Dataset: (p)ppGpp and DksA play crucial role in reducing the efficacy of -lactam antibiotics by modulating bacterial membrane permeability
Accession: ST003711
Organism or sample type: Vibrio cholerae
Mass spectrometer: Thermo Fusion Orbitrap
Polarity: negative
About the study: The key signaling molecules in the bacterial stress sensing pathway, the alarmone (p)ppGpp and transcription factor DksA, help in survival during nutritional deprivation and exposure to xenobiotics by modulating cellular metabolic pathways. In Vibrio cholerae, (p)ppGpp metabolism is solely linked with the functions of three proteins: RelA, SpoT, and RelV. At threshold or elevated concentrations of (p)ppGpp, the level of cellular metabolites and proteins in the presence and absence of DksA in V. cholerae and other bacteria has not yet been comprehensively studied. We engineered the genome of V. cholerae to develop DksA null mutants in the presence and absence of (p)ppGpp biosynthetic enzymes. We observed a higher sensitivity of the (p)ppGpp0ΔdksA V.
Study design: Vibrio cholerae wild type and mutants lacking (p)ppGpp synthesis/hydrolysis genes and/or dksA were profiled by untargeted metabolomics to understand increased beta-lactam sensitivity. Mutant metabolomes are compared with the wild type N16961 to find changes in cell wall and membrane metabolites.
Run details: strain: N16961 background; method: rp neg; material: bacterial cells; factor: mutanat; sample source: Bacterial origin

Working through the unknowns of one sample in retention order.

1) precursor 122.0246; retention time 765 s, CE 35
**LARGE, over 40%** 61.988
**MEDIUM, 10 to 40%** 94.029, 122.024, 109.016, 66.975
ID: Tentative composition C6H4NO2-. This scan alone may not settle the call. Some main peaks are unassigned, so the spectrum may be mixed.

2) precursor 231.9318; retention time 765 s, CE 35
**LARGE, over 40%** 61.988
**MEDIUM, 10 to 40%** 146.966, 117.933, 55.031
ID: Likely inorganic or metal-containing ion. This scan alone may not settle the call.

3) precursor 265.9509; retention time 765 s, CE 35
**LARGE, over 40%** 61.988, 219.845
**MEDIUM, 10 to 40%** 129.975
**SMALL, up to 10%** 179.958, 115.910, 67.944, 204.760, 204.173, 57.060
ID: Reads as salt cluster ion (C3H3NO9Na3-).

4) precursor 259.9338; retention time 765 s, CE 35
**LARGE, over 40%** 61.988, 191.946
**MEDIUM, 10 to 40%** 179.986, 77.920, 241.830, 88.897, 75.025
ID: Likely inorganic or metal-containing ion.

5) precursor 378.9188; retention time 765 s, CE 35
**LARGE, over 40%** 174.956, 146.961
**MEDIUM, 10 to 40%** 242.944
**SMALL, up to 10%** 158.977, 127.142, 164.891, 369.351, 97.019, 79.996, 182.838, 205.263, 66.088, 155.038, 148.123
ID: Likely inorganic or metal-containing ion. This scan alone may not settle the call.

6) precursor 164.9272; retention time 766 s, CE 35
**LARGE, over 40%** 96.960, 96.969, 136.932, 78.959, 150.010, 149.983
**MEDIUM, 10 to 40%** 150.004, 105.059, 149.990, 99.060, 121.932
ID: Likely inorganic or metal-containing ion.

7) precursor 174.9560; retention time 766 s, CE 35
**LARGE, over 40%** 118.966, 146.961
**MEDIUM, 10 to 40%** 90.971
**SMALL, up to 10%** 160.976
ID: Reads as calcium adduct ion (CaC3H3O6-).

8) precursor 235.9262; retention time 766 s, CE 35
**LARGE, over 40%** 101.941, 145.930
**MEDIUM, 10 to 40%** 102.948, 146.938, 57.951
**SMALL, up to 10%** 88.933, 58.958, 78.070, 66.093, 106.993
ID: Likely inorganic or metal-containing ion.

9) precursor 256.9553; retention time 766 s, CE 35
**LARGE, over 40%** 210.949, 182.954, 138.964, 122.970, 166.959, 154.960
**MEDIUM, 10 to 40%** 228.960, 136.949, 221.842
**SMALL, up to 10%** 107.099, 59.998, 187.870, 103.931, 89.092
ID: Likely inorganic or metal-containing ion.

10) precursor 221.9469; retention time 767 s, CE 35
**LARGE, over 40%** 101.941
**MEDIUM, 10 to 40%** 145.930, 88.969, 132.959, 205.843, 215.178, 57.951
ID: Likely inorganic or metal-containing ion.

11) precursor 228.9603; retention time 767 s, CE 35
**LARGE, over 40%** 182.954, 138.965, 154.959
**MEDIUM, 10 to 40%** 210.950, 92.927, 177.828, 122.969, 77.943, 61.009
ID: Likely inorganic or metal-containing ion.

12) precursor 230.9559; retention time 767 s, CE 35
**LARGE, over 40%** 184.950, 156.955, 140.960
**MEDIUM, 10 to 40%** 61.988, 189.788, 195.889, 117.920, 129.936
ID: Likely inorganic or metal-containing ion. This scan alone may not settle the call.

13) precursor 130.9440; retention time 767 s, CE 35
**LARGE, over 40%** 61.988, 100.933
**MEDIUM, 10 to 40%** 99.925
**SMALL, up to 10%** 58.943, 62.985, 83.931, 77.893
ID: Likely inorganic or metal-containing ion. The spectrum may be mixed.

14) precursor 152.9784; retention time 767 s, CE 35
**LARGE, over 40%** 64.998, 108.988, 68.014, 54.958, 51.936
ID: Likely inorganic or metal-containing ion. This scan alone may not settle the call.

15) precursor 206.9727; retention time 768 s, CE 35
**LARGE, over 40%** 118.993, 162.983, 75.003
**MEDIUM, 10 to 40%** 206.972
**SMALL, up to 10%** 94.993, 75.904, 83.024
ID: Likely inorganic or metal-containing ion. This scan alone may not settle the call.

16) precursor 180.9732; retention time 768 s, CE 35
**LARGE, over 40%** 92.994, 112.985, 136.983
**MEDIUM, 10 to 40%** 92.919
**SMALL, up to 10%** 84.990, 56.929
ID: Likely inorganic or metal-containing ion.

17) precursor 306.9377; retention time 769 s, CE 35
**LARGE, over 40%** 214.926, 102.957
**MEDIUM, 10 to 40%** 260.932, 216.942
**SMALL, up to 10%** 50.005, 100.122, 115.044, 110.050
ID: Likely inorganic or metal-containing ion.

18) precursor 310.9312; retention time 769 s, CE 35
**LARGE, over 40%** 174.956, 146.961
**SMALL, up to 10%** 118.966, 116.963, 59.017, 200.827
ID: Likely inorganic or metal-containing ion.

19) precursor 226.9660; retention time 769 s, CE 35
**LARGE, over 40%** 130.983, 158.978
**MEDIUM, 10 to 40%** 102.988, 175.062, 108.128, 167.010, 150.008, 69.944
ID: Likely inorganic or metal-containing ion.

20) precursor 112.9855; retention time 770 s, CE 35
**LARGE, over 40%** 68.995 [CF3- (loss of CO2)]
ID: [M-H]- of C2HF3O2; best candidate, uncertain: Trifluoroacetic acid, O=C(O)C(F)(F)F. Likely class: Carboxylic acids and derivatives.
Possible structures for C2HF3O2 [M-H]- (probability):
Trifluoroacetic acid, O=C(O)C(F)(F)F 0.60
not listed 0.40

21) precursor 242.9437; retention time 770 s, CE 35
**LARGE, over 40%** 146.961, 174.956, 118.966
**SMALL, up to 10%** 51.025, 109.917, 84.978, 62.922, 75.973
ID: Likely inorganic or metal-containing ion. This scan alone may not settle the call.

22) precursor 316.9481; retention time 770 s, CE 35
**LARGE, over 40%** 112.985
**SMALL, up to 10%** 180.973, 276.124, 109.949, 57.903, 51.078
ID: Likely inorganic or metal-containing ion.
